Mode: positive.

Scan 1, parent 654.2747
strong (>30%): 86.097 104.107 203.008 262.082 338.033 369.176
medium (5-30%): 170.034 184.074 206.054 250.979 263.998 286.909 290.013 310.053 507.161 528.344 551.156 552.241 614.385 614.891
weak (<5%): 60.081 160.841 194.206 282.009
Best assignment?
Fragments with one fitting formula: 104.107 C5H14NO+, 86.097 C5H12N+. Possible markers: 104.107 (choline). No confident formula. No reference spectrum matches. Retention 25.6 min.

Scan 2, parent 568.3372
strong (>30%): 104.107 [C5H14NO+] 509.264 [C25H43NaO7P+]
medium (5-30%): 59.050 [C3H7O+] 86.097 [C5H12N+] 146.982 [C2H5NaO4P+] 353.162 510.266
weak (<5%): 60.082 71.086 87.045 89.060 99.045 133.086 223.949 236.237 287.237 310.322 313.751 363.287 417.059 465.237 507.173 514.466 548.077
What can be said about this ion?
Likely formula C28H52NO7P ([M+Na]+, ion C28H52NNaO7P+). Likely class: Glycerophospholipids. Estimated probability 0.92. Retention 26.3 min.

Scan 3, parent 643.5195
strong (>30%): 262.253 [C18H32N+] 500.483 [C34H62NO+]
medium (5-30%): 59.050 [C3H7O+] 89.060 95.086 [C7H11+] 280.264 [C18H34NO+] 501.487 518.492
weak (<5%): 56.025 57.071 [C4H9+] 67.055 69.071 79.078 81.070 [C6H9+] 87.045 97.102 101.060 [C5H9O2+] 105.071 109.101 [C8H13+] 112.983 204.761 245.226 256.263 263.258 409.227 516.353 595.178 609.753
Which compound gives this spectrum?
[M+H]+ of C36H71N2O5P; a weak lead is CCCCCCCCCC=CCCC=CC(O)C(COP(=O)(O)CCN)NC(=O)CCCCCCCCCCCCCCC or something close to it. Likely class: Sphingolipids. Estimated probability 0.52. Retention 26.3 min.
Ranked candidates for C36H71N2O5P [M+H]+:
- CCCCCCCCCC=CCCC=CC(O)C(COP(=O)(O)CCN)NC(=O)CCCCCCCCCCCCCCC (0.37)
- other (0.63)

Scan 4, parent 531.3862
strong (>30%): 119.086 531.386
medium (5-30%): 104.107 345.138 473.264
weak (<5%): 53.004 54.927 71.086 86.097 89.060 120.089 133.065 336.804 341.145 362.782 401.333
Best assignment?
Fragments with one fitting formula: 119.086 C9H11+, 104.107 C5H14NO+, 89.060 C4H9O2+. Possible markers: 104.107 (choline). No confident formula. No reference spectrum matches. Retention 26.6 min.

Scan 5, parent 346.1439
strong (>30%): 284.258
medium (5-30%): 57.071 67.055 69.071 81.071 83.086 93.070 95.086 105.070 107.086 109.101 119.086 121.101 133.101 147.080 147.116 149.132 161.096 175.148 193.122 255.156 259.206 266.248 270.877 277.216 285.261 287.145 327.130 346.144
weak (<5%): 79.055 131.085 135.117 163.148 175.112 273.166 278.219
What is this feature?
Fragments with one fitting formula: 133.101 C10H13+, 121.101 C9H13+, 119.086 C9H11+, 109.101 C8H13+, 107.086 C8H11+, 105.070 C8H9+, 95.086 C7H11+, 93.070 C7H9+, 83.086 C6H11+, 81.071 C6H9+, 69.071 C5H9+, 67.055 C5H7+. No confident formula. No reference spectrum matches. Retention 26.7 min.

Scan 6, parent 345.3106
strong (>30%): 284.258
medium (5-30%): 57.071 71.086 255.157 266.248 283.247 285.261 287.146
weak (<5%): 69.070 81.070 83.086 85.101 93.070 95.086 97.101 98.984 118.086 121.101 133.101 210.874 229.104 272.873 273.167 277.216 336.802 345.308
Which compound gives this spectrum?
Ranked ion formulas (unconfirmed): C19H41N2O3+ 0.33. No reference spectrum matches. Retention 27.8 min.

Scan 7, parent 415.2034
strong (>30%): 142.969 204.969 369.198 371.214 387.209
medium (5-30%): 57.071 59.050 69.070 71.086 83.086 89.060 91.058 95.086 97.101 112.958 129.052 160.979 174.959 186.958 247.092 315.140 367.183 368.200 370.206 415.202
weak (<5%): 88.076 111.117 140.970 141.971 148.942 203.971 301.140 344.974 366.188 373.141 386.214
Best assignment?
Mass differences fit CO to 387.209, CO2 to 371.214, CH2O2 to 369.198. Fragments with one fitting formula: 97.101 C7H13+, 95.086 C7H11+, 89.060 C4H9O2+, 83.086 C6H11+, 71.086 C5H11+, 69.070 C5H9+, 59.050 C3H7O+, 57.071 C4H9+. Possible markers: 89.060 (polyethylene glycol unit). No confident formula. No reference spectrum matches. Retention 28.1 min.

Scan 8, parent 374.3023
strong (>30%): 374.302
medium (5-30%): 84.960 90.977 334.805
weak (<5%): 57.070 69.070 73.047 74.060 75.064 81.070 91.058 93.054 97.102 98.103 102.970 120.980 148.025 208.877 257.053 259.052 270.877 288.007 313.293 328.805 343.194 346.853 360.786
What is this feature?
Fragments with one fitting formula: 97.102 C7H13+, 93.054 C3H9O3+, 81.070 C6H9+, 74.060 C3H8NO+, 69.070 C5H9+, 57.070 C4H9+. No confident formula. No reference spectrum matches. Retention 29.6 min.

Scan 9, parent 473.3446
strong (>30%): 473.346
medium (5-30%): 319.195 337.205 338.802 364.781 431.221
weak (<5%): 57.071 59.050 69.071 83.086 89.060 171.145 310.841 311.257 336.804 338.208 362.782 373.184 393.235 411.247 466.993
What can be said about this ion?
Fragments with one fitting formula: 89.060 C4H9O2+, 83.086 C6H11+, 69.071 C5H9+. Possible markers: 89.060 (polyethylene glycol unit). No confident formula. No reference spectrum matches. Retention 30.0 min.

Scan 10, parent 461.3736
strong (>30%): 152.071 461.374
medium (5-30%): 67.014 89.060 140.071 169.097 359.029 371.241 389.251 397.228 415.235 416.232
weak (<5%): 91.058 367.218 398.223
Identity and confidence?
Fragments with one fitting formula: 169.097 C8H13N2O2+, 152.071 C8H10NO2+, 140.071 C7H10NO2+, 89.060 C4H9O2+. Ranked ion formulas (unconfirmed): C28H49N2O3+ 0.34. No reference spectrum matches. Retention 30.7 min.

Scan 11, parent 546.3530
strong (>30%): 104.107 [C5H14NO+] 487.279
medium (5-30%): 86.097 [C5H12N+] 89.060 133.086 146.982 [C2H5NaO4P+] 184.073 220.937 341.304 473.147 488.282
weak (<5%): 59.050 69.070 90.977 95.086 218.940 223.947 364.782 452.127 453.118 454.144 455.136
Best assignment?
Likely formula C26H54NO7P ([M+Na]+, ion C26H54NNaO7P+). Likely class: Glycerophospholipids. Estimated probability 0.94. Retention 31.2 min.

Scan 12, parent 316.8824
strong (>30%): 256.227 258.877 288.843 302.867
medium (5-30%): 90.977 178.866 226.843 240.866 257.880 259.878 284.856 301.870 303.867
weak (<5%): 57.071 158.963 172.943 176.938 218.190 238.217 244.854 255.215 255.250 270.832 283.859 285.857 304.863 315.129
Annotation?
Likely inorganic or metal-containing ion. Estimated probability 0.80. Retention 31.8 min.

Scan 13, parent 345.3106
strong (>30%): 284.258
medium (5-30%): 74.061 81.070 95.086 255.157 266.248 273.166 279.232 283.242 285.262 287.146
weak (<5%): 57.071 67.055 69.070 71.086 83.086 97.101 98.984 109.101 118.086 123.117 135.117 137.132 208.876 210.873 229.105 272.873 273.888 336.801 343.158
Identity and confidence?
Fragments with one fitting formula: 95.086 C7H11+, 81.070 C6H9+, 74.061 C3H8NO+. No confident formula. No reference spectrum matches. Retention 31.9 min.

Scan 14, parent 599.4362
strong (>30%): 59.050 [C3H7O+]
medium (5-30%): 57.034 [C3H5O+] 89.060 [C4H9O2+] 101.060 [C5H9O2+] 117.091 [C6H13O2+]
weak (<5%): 57.071 71.086 90.977 99.080 115.075 [C6H11O2+] 133.086 167.974 175.133 184.073 343.161 588.767
Which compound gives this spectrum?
[M+H]+ of C30H62O11; a weak lead is CC(O)COC(C)COC(C)COC(C)COC(C)COCC(C)OCC(C)OCC(C)OCC(C)OCC(C)O or something close to it. Likely class: Organooxygen compounds. Estimated probability 0.52. Retention 32.4 min.
Ranked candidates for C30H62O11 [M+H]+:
- PPG (10), CC(O)COC(C)COC(C)COC(C)COC(C)COC(C)COC(C)COC(C)COC(C)COC(C)CO (0.30)
- CC(O)COC(C)COC(C)COC(C)COC(C)COCC(C)OCC(C)OCC(C)OCC(C)OCC(C)O (0.13)
- other (0.57)

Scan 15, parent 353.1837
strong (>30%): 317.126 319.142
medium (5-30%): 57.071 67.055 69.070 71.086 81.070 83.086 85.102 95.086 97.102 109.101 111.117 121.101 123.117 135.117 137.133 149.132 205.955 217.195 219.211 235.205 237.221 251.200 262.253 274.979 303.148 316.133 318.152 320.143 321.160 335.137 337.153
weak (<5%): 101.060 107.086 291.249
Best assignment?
Fragments with one fitting formula: 149.132 C11H17+, 137.133 C10H17+, 135.117 C10H15+, 123.117 C9H15+, 121.101 C9H13+, 111.117 C8H15+, 109.101 C8H13+, 97.102 C7H13+, 95.086 C7H11+, 85.102 C6H13+, 83.086 C6H11+, 81.070 C6H9+, 71.086 C5H11+, 69.070 C5H9+, 67.055 C5H7+. No confident formula. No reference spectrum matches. Retention 32.5 min.

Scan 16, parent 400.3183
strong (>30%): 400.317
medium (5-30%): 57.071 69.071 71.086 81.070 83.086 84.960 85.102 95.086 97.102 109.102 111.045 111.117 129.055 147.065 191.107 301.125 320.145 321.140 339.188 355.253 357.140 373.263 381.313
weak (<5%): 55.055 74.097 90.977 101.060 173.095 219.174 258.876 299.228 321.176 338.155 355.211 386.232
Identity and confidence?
Fragments with one fitting formula: 129.055 C6H9O3+, 111.117 C8H15+, 111.045 C6H7O2+, 109.102 C8H13+, 101.060 C5H9O2+, 97.102 C7H13+, 95.086 C7H11+, 85.102 C6H13+, 83.086 C6H11+, 81.070 C6H9+, 74.097 C4H12N+, 69.071 C5H9+. No confident formula. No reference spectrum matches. Retention 32.8 min.

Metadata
Organism or sample type: Bathymodiolus gladius
Acquired on: Q Exactive
Preparation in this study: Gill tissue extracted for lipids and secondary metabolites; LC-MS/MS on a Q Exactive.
Material: gill tissue
Title: Bathymodiolus comp
MassIVE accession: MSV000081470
